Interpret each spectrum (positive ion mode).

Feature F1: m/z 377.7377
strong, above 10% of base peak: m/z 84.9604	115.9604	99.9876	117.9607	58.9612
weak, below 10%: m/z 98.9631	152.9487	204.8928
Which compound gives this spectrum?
Reads as inorganic or metal-containing ion. Confidence 0.65.

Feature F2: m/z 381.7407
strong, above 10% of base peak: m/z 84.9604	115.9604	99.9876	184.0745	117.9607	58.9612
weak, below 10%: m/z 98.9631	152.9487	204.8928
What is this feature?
Reads as inorganic or metal-containing ion. Confidence 0.65.

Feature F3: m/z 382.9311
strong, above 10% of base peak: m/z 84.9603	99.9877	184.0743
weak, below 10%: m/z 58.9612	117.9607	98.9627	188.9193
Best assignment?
Reads as inorganic or metal-containing ion. Confidence 0.65.

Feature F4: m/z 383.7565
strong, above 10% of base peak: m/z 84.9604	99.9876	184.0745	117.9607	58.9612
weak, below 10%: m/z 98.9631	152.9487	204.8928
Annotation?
Reads as inorganic or metal-containing ion. Confidence 0.65.

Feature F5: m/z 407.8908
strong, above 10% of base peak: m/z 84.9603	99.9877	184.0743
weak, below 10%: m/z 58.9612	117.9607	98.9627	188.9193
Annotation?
Reads as inorganic or metal-containing ion. Confidence 0.65.

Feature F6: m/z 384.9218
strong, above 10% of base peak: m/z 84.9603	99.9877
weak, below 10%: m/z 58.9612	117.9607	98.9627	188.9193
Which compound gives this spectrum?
Reads as inorganic or metal-containing ion. Confidence 0.65.

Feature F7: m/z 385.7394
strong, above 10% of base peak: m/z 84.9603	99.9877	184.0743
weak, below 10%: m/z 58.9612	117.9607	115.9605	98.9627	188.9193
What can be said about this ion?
Reads as inorganic or metal-containing ion. Confidence 0.65.

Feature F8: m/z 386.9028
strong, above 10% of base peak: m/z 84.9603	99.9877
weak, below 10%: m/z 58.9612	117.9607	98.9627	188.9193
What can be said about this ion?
Reads as inorganic or metal-containing ion. Confidence 0.65.

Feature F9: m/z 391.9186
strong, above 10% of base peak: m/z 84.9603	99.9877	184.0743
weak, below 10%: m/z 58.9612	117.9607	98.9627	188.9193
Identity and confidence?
Reads as inorganic or metal-containing ion. Confidence 0.65.

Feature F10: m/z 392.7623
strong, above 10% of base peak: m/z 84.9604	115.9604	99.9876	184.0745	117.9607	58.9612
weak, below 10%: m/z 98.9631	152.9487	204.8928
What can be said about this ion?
Reads as inorganic or metal-containing ion. Confidence 0.65.

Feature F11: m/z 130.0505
strong, above 10% of base peak: m/z 85.0291 [C4H5O2+ (CH3NO lost)]	90.0556	127.0395	120.0664
weak, below 10%: m/z 106.0506	84.0449 [C4H6NO+ (CH2O2 lost)]	97.0293	86.0973
Which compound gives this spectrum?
Best ion formula, uncertain: C5H8NO3+. Confidence 0.78.
Structure candidates for C5H7NO3 [M+H]+, most likely first: 3-carbamoylbut-3-enoic acid, C=C(CC(=O)O)C(N)=O, p=0.08; 4-amino-2-methylidene-4-oxobutanoic acid, C=C(CC(N)=O)C(=O)O, p=0.04; something else, p=0.88

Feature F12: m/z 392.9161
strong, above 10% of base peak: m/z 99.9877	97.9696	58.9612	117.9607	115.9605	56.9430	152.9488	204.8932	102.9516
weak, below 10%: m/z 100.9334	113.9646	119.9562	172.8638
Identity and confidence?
Reads as inorganic or metal-containing ion. Confidence 0.65.

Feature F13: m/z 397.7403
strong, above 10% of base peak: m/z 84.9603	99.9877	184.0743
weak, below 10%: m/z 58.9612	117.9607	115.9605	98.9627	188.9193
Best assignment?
Reads as inorganic or metal-containing ion. Confidence 0.65.

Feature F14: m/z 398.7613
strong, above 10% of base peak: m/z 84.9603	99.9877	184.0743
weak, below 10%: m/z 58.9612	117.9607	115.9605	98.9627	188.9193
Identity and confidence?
Reads as inorganic or metal-containing ion. Confidence 0.65.

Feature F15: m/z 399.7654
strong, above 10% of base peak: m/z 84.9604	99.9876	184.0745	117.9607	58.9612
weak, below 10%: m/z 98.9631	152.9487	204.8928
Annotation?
Reads as inorganic or metal-containing ion. Confidence 0.65.
